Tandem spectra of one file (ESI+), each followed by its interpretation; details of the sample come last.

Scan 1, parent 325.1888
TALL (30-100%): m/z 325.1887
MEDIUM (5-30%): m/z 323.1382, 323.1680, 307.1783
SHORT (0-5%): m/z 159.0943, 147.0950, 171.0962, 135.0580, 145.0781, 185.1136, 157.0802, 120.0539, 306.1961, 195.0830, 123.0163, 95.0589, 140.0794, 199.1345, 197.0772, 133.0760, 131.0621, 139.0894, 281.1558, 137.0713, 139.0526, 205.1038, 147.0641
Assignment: Neutral losses: H2O to 307.1783. Low-mass fragments fit 137.0713 C7H9N2O+, 133.0760 C8H9N2+. Retention time: 182 s.

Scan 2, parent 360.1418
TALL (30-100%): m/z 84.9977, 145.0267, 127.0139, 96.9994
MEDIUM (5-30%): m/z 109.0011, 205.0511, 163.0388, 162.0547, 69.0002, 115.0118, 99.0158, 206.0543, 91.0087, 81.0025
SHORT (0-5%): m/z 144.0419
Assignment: Candidate ion formulas, none certain: C15H26N3O3S2+, score 0.13. Retention time: 15 s.

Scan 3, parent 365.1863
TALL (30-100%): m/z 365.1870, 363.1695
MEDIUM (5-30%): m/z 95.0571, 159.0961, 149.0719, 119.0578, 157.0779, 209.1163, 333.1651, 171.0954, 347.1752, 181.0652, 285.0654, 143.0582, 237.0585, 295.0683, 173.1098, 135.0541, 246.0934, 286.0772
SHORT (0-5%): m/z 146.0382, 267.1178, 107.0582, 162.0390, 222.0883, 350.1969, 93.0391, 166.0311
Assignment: Tentative composition C22H25N2O3+. Retention time: 204 s.

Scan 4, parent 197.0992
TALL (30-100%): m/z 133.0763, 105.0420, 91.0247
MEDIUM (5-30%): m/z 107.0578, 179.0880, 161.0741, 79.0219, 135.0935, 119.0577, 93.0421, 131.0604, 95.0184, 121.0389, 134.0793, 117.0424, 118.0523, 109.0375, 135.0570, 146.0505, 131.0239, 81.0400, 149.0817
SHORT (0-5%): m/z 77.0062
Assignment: Neutral losses: H2O to 179.0880. Retention time: 178 s.

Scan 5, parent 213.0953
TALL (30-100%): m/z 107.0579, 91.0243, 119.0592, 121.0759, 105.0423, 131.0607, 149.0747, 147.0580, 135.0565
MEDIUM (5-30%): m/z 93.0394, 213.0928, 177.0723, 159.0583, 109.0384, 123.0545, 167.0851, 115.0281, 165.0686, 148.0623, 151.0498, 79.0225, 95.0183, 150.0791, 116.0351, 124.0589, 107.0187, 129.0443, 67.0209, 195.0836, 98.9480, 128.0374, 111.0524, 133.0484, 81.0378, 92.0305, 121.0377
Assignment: No annotation. Retention time: 139 s.

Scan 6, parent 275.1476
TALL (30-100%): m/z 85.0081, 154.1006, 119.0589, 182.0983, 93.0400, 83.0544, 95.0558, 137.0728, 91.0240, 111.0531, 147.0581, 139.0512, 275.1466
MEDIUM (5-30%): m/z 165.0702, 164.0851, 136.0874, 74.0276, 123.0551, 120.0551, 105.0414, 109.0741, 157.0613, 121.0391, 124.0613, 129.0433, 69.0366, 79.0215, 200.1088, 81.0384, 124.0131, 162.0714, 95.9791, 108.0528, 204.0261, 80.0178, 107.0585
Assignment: Low-mass fragments fit 136.0874 C7H10N3+, 123.0551 C6H7N2O+, 121.0391 C6H5N2O+. Retention time: 159 s.

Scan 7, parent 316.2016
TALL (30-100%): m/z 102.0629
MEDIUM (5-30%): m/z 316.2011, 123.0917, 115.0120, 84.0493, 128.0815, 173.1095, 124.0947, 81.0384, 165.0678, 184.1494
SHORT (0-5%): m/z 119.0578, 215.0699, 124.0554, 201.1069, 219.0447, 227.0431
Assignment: Low-mass fragments fit 128.0815 C5H10N3O+, 123.0917 C7H11N2+. Retention time: 148 s.

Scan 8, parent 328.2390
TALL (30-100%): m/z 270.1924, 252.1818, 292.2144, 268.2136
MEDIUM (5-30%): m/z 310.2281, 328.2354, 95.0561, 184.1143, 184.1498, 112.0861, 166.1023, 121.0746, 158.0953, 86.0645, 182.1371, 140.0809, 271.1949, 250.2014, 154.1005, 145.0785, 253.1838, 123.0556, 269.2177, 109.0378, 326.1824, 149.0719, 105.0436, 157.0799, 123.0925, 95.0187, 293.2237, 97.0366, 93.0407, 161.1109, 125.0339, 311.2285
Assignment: Neutral losses: H2O to 310.2281. Low-mass fragments fit 123.0556 C6H7N2O+. Retention time: 193 s.

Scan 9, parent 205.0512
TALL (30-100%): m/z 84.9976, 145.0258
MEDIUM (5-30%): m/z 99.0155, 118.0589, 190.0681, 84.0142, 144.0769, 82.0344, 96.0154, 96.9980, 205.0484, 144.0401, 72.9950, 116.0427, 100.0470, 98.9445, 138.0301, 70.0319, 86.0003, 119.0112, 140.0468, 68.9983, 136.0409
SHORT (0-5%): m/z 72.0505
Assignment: Low-mass fragments fit 144.0769 C5H10N3O2+. Retention time: 17 s.

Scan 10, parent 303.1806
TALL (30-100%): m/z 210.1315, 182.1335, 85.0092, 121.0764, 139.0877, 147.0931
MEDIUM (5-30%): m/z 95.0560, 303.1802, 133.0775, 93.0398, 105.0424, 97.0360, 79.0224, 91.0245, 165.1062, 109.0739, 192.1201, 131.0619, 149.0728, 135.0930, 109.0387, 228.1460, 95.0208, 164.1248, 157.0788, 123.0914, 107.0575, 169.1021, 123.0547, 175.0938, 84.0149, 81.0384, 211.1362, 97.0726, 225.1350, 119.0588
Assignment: Low-mass fragments fit 123.0914 C7H11N2+, 121.0764 C7H9N2+. Retention time: 187 s.

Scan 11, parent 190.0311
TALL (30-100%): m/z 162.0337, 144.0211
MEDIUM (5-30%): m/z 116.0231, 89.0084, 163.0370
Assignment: Reads as calcium adduct ion (CaC6H13NOCl+). Confidence 0.62. Retention time: 89 s.

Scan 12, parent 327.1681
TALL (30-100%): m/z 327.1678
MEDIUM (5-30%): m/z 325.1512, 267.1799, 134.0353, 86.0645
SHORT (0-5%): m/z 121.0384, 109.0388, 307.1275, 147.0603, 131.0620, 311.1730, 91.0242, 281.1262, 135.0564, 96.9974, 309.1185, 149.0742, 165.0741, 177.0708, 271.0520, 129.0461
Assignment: Tentative composition C17H24N2NaO3+. A better scan would help confirm this. Retention time: 160 s.

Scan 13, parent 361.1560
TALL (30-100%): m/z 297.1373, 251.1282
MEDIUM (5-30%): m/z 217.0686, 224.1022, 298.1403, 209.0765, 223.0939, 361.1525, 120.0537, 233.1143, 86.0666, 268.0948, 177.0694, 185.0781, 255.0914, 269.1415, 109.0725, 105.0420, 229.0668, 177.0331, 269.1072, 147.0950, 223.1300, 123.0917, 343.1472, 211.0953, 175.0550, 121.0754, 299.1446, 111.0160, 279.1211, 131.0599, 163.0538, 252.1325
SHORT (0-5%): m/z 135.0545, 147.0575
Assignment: C19H22FN2O4+; most likely C19H21FN2O4 as [M+H]+. No structure assigned. A better scan would help confirm this. Confidence 0.80. Retention time: 195 s.
Ranked candidates for C19H21FN2O4 [M+H]+: nadifloxacin, CC1CCc2c(N3CCC(O)CC3)c(F)cc3c(=O)c(C(=O)O)cn1c23: 25% | CC1C(=O)Cc2c(N3CCC(O)CC3)c(F)cc3c2N1C=CC3C(=O)O: 5% | something else: 70%
Fragment ions: 361.1525 C19H22FN2O4+ precursor | 297.1373 C15H20FNO4+• | 269.1072 C19H13N2+ loss of H9FO4 | 255.0914 C18H11N2+ | 251.1282 C14H19O4+ | 229.0668 C14H10FO2+ | 209.0765 C15H10F+ | 177.0694 C14H9+ | 163.0538 C13H7+ | 135.0545 C7H7N2O+ | 131.0599 C8H7N2+ | 123.0917 C7H11N2+ | 121.0754 C7H9N2+

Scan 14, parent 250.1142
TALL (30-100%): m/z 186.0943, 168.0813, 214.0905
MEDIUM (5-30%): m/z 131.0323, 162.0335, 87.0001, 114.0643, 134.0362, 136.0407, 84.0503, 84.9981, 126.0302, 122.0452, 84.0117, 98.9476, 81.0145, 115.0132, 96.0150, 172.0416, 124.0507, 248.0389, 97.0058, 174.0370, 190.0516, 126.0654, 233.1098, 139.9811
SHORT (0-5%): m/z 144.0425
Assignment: No confident match or formula. Retention time: 20 s.

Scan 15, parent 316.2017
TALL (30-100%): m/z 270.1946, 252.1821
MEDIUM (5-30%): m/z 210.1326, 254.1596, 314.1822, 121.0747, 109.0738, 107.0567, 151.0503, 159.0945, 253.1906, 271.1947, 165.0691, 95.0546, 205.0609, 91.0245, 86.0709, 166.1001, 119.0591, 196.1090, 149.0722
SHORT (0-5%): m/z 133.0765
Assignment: Neutral losses: CH2O2 to 270.1946. Low-mass fragments fit 86.0709 C3H8N3+. Retention time: 181 s.

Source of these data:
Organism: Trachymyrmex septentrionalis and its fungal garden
Instrument: impact HD
This injection: material: fungus garden; latitude and longitude as deposited: 34.92 N, 79.35 W; chamber: top; extract: dichloromethane:methanol 2:1
Data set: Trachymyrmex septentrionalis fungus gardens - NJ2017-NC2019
